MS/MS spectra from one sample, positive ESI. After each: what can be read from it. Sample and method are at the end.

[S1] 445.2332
30-100%: 72.081 [C4H10N+]; 137.060 [C8H9O2+]; 250.144 [C14H20NO3+]; 267.170 [C14H23N2O3+]. 10-30%: 179.070 [C10H11O3+]; 445.232 [C24H33N2O6+ precursor]. 0-10%: 89.060; 249.160 [C14H21N2O2+]; 250.168.
Assignment: [M+H]+ of C24H32N2O6; best candidate, uncertain: JBIR-94, COc1cc(CCC(=O)NCCCCNC(=O)CCc2ccc(O)c(OC)c2)ccc1O. Class: Phenols. Retention time: 203 s.
Ranked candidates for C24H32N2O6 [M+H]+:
- JBIR-94, COc1cc(CCC(=O)NCCCCNC(=O)CCc2ccc(O)c(OC)c2)ccc1O: 0.70
- something else: 0.30

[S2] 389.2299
30-100%: 371.219 [C21H32NaO4+ (H2O lost)]; 389.230 [C21H34NaO5+ precursor]. 0-10%: 372.223.
Assignment: [M+Na]+ of C21H34O5; best candidate, uncertain: Arbaprostil, CCCCCC(C)(O)C=CC1C(O)CC(=O)C1CC=CCCCC(=O)O. Class: Fatty Acyls. Retention time: 203 s.
Ranked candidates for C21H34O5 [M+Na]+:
- Arbaprostil, CCCCCC(C)(O)C=CC1C(O)CC(=O)C1CC=CCCCC(=O)O: 0.65
- Prostaglandin E2 methyl ester, CCCCCC(O)C=CC1C(O)CC(=O)C1CC=CCCCC(=O)OC: 0.04
- CCCCCC(O)C=CC1C(CCCCCCC(=O)O)=C(C=O)CC1O: 0.03
- something else: 0.28

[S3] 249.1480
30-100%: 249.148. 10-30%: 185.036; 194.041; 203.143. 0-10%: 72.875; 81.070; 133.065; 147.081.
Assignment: Likely formula C15H20O3 ([M+H]+, ion C15H21O3+). Retention time: 204 s.

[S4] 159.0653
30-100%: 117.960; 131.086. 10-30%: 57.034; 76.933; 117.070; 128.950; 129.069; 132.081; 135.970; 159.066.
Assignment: Ion formula probably C7H11O4+. This scan alone may not settle the call. Retention time: 204 s.

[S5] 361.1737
30-100%: 204.063 [C9H11NNaO3+]; 361.173 [C17H26N2NaO5+ precursor]. 10-30%: 220.133 [C13H18NO2+]. 0-10%: 73.899; 148.073 [C7H11NNaO+]; 284.323.
Assignment: Ion formula C17H26N2NaO5+; adduct and structure open. This scan alone may not settle the call. Retention time: 205 s.

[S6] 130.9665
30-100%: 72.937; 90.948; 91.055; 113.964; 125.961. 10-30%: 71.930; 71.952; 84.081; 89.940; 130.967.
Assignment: Reads as inorganic or metal-containing ion. Retention time: 207 s.

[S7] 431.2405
30-100%: 431.242 [C23H36NaO6+ precursor]. 10-30%: 389.230 [C21H34NaO5+ (C2H2O lost)]. 0-10%: 171.941; 325.991; 344.854; 413.229 [C23H34NaO5+ (H2O lost)].
Assignment: Ion formula probably C23H36NaO6+. Retention time: 208 s.

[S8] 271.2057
30-100%: 253.194; 271.205 [C19H27O+ precursor]. 10-30%: 161.096 [C11H13O+]. 0-10%: 81.070 [C6H9+]; 93.070 [C7H9+]; 145.101 [C11H13+]; 161.133 [C12H17+]; 171.117 [C13H15+]; 173.132 [C13H17+ (C6H10O lost)]; 197.132 [C15H17+ (C4H10O lost)].
Assignment: Ion formula C19H27O+; adduct and structure open. Class: Steroids and steroid derivatives. Retention time: 208 s.
Ranked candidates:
- CC12CCC3C(CCC4CC(O)CCC43C)C1C=CC2=O as [M+H-H2O]+: 0.19
- CC12CCC3C(CCC4=CCCCC43C)C1CC(O)C2=O as [M+H-H2O]+: 0.08
- CC12CCC3C(CCC4CC=CCC43C)C1C=CC2=O as [M+H]+: 0.07
- something else: 0.66

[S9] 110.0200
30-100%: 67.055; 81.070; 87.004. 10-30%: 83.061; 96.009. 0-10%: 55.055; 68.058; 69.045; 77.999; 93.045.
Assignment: Probably not a sample metabolite as such: magnesium adduct ion, MgC2H4N3O+. This scan alone may not settle the call. Retention time: 210 s.

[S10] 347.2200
30-100%: 347.222 [C21H31O4+ precursor]. 10-30%: 299.200; 311.199. 0-10%: 143.086 [C11H11+]; 145.101 [C11H13+]; 147.118 [C11H15+]; 230.154; 269.190 [C19H25O+ (C2H6O3 lost)]; 293.190 [C21H25O+ (3 H2O lost)]; 329.212 [C21H29O3+ (H2O lost)].
Assignment: Ion formula C21H31O4+; adduct and structure open. Retention time: 211 s.

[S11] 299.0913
30-100%: 107.049 [C7H7O+]. 10-30%: 239.070 [C15H11O3+ (C2H4O2 lost)]; 253.086 [C16H13O3+ (CH2O2 lost)]. 0-10%: 133.066 [C9H9O+]; 169.915; 172.014; 281.079.
Assignment: Likely formula C17H14O5 ([M+H]+, ion C17H15O5+). Retention time: 211 s.
Ranked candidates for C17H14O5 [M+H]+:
- O=C1C=C(c2ccc(O)cc2O)C(Cc2ccc(O)cc2)O1: 0.49
- O=C(O)C=C1c2ccc(O)cc2OC1Cc1ccc(O)cc1: 0.04
- O=C1OC(Cc2ccc(O)cc2)C(c2ccc(O)cc2)=C1O: 0.03
- something else: 0.44

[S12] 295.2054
30-100%: 295.205 [C21H27O+ precursor]. 10-30%: 277.194. 0-10%: 85.065 [C5H9O+]; 95.086 [C7H11+]; 159.117 [C12H15+]; 237.164 [C18H21+ (C3H6O lost)]; 239.143 [C17H19O+ (C4H8 lost)]; 249.092; 251.179 [C19H23+ (C2H4O lost)]; 267.101.
Assignment: Ion formula C21H27O+; adduct and structure open. Retention time: 214 s.

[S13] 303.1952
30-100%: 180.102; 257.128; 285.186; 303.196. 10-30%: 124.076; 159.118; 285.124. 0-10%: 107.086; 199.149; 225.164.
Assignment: Ion formula probably C19H27O3+. This scan alone may not settle the call. Some main peaks are unassigned, so the spectrum may be mixed. Retention time: 216 s.

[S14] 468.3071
30-100%: 110.071 [C5H8N3+]; 156.077 [C6H10N3O2+]; 344.174; 468.308 [C24H42N3O6+ precursor]. 0-10%: 53.948; 156.927; 195.772; 457.225.
Assignment: Ion formula probably C24H42N3O6+. Retention time: 216 s.

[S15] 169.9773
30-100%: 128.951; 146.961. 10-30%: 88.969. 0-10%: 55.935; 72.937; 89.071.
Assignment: Reads as inorganic or metal-containing ion. Retention time: 217 s.

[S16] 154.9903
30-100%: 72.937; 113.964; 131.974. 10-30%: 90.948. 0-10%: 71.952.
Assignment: Reads as inorganic or metal-containing ion. Retention time: 221 s.

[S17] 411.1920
30-100%: 147.044 [C9H7O2+ coumaroyl acylium]; 177.055 [C10H9O3+ feruloyl acylium]; 235.144 [C13H19N2O2+ (piece *NCCCCNC(=O)C=Cc1ccc(O)cc1)]. 10-30%: 145.028 [C9H5O2+]; 265.155 [C14H21N2O3+]. 0-10%: 218.118 [C13H16NO2+ (piece *CCCCNC(=O)C=Cc1ccc(O)cc1)].
Assignment: Likely COc1cc(C=CC(=O)NCCCCNC(=O)C=Cc2ccc(O)cc2)ccc1O (C23H26N2O5, [M+H]+). Retention time: 224 s.
Ranked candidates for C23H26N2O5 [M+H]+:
- COc1cc(C=CC(=O)NCCCCNC(=O)C=Cc2ccc(O)cc2)ccc1O: 0.72
- Coumaroyl feruloylputrescine, COc1cc(C=CC(=O)N(CCCCN)C(=O)C=Cc2ccc(O)cc2)ccc1O: 0.04
- something else: 0.24

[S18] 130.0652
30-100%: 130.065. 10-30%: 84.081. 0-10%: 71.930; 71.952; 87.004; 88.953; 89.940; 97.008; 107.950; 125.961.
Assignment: Ion formula C9H8N+; adduct and structure open. Another ion of the same compound would help confirm this. Retention time: 225 s.

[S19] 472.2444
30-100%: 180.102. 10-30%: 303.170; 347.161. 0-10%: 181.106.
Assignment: Tentative formulas, best first: C25H34N3O6+ 0.54. If right, neutral C25H33N3O6, [M+H]+. Under C25H34N3O6+: peaks explained: 347.161 C18H23N2O5+, 303.170 C17H23N2O3+, 180.102 C10H14NO2+. Retention time: 226 s.

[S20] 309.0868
30-100%: 263.081 [C16H11N2O2+ (CH2O2 lost)]; 281.092 [C16H13N2O3+ (CO lost)]; 309.087 [C17H13N2O4+ precursor]. 0-10%: 206.084; 264.085.
Assignment: Likely Flazin, O=C(O)c1cc2c([nH]c3ccccc32)c(-c2ccc(CO)o2)n1 (C17H12N2O4, [M+H]+). Retention time: 228 s.
Ranked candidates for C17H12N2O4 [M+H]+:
- Flazin, O=C(O)c1cc2c([nH]c3ccccc32)c(-c2ccc(CO)o2)n1: 0.75
- something else: 0.25

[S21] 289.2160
30-100%: 289.216 [C19H29O2+ precursor]. 10-30%: 90.977; 229.195 [C17H25+ (C2H4O2 lost)]. 0-10%: 56.073; 93.070 [C7H9+]; 107.086 [C8H11+]; 121.101 [C9H13+]; 198.990; 230.120; 253.195 [C19H25+ (2 H2O lost)].
Assignment: Ion formula probably C19H29O2+. Retention time: 229 s.

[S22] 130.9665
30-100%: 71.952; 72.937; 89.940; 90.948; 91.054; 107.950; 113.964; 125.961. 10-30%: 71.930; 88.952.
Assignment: Reads as inorganic or metal-containing ion. Retention time: 229 s.

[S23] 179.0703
30-100%: 56.965; 147.044 [C9H7O2+ coumaroyl acylium]. 10-30%: 97.991; 116.002; 119.049 [C8H7O+ (piece *C=Cc1ccc(O)cc1)]. 0-10%: 91.054 [C7H7+ benzyl/tropylium]; 134.012; 138.091; 148.047.
Assignment: Likely Methyl 4-hydroxycinnamate, COC(=O)C=Cc1ccc(O)cc1 (C10H10O3, [M+H]+). Class: Cinnamic acids and derivatives. Retention time: 230 s.
Ranked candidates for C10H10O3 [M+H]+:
- Methyl 4-hydroxycinnamate, COC(=O)C=Cc1ccc(O)cc1: 0.72
- something else: 0.28

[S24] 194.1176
30-100%: 71.952; 135.044 [C8H7O2+ (C3H9N lost)]; 194.118 [C11H16NO2+ precursor]. 10-30%: 58.066 [C3H8N+]; 111.968; 112.978; 130.989. 0-10%: 107.049 [C7H7O+ (C4H9NO lost)]; 129.979; 136.048.
Assignment: Likely formula C11H16NO2 ([M]+, ion C11H16NO2+). Retention time: 233 s.
Ranked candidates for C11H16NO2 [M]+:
- (4-carboxyphenyl)methyl-trimethylazanium, C[N+](C)(C)Cc1ccc(C(=O)O)cc1: 0.48
- (3-carboxyphenyl)methyl-trimethylazanium, C[N+](C)(C)Cc1cccc(C(=O)O)c1: 0.03
- something else: 0.49

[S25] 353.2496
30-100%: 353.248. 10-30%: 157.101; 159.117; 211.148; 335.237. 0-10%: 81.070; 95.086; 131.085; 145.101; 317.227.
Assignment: Low-mass fragments fit 145.101 C11H13+, 131.085 C10H11+, 95.086 C7H11+, 81.070 C6H9+. Retention time: 235 s.

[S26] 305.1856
30-100%: 180.102 [C10H14NO2+]. 10-30%: 109.065 [C7H9O+]. 0-10%: 80.898; 81.070 [C6H9+]; 95.086 [C7H11+]; 119.086 [C9H11+]; 133.101 [C10H13+]; 135.116 [C10H15+]; 227.181; 241.195.
Assignment: Ion formula probably C17H25N2O3+. This scan alone may not settle the call. Retention time: 236 s.

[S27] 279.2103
30-100%: 279.210 [C21H27+ precursor]. 10-30%: 171.117 [C13H15+]; 223.148 [C17H19+ (C4H8 lost)]. 0-10%: 81.070 [C6H9+]; 93.070 [C7H9+]; 95.086 [C7H11+]; 183.117 [C14H15+ (C7H12 lost)]; 185.132 [C14H17+ (C7H10 lost)]; 197.133 [C15H17+ (C6H10 lost)]; 237.163 [C18H21+ (C3H6 lost)].
Assignment: Ion formula probably C21H27+. Retention time: 242 s.

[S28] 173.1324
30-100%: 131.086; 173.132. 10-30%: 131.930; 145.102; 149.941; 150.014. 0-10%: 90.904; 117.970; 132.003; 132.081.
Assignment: Ion formula C13H17+; adduct and structure open. This scan alone may not settle the call. Retention time: 243 s.

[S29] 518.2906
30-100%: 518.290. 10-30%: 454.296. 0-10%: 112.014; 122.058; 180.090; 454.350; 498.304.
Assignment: Ion formula probably C27H45NNaO5S+. This scan alone may not settle the call. Retention time: 243 s.

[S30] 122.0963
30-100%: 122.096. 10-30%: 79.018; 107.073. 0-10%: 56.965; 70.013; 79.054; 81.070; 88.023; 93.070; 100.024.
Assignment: Ion formula C8H12N+; adduct and structure open. Retention time: 245 s.

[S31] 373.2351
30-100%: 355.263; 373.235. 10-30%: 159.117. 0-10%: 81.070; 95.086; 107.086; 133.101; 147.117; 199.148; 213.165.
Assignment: Ion formula probably C21H34NaO4+. Retention time: 246 s.

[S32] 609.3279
30-100%: 180.102 [C10H14NO2+]; 303.172. 10-30%: 181.105. 0-10%: 74.009; 155.019 [C3H7O7+]; 200.011; 248.035; 332.884.
Assignment: Likely formula C33H44N4O7 ([M+H]+, ion C33H45N4O7+). Class: Tetrapyrroles and derivatives. Retention time: 251 s.
Ranked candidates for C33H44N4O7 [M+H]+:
- CCC1=C(C)C(Cc2[nH]c(Cc3[nH]c(CC4NC(=O)C(C)=C4CCO)c(C)c3CCC(=O)O)c(CCC(=O)O)c2C)NC1=O: 0.30
- CC=C1C(=O)NC(Cc2[nH]c(Cc3[nH]c(=CC4NC(=O)C(C)C4CC)c(=CO)c3CCC(=O)O)c(CCC(=O)O)c2C)C1C: 0.04
- CCC1C(=O)NC(Cc2[nH]c(Cc3[nH]c(C=C4NC(=O)C(C)C4CC)c(C)c3CCC(=O)O)c(CCC(=O)O)c2C)C1=CO: 0.04
- something else: 0.62

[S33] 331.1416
30-100%: 331.142 [C19H20N2NaO2+ precursor]. 0-10%: 85.065 [C5H9O+]; 102.974; 107.085 [C8H11+]; 108.052; 131.085 [C10H11+]; 173.133 [C13H17+]; 200.969; 209.900; 211.148 [C16H19+].
Assignment: Ion formula probably C19H20N2NaO2+. Retention time: 251 s.
Ranked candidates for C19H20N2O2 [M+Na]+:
- Gts-21, COc1ccc(C=C2CCCN=C2c2cccnc2)c(OC)c1: 0.30
- something else: 0.70

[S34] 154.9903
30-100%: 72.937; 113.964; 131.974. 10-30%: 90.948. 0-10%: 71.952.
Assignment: Reads as inorganic or metal-containing ion. Retention time: 252 s.

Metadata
Organism: Rattus
Mass spectrometer: Q Exactive
Preparation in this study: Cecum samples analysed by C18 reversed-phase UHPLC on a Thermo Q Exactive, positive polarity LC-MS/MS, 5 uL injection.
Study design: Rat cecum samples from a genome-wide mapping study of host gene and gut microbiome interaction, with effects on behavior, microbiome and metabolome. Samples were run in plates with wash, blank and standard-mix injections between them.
Material: cecum
Method: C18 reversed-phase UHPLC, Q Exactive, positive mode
Project: SEED - Rat Cecum
